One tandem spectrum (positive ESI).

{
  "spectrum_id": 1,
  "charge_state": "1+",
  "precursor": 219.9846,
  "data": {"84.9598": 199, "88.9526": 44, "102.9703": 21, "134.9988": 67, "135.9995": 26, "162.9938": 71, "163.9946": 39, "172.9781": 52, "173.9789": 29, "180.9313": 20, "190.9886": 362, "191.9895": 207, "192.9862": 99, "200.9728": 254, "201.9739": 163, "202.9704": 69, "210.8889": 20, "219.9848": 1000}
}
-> Neutral losses: H2O to 201.9739, CO to 191.9895. It comes off at 15 s.

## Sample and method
Source given for the study: C57BL/6N
Instrument: Q Exactive
This injection: method: C18 reverse phase, positive mode, Q Exactive; latitude and longitude as deposited: 42.06 N, 87.67 W; time: necropsy; material: drinking water; extract: methanol-water (1:1)
Dataset: ONR Primary - Stool
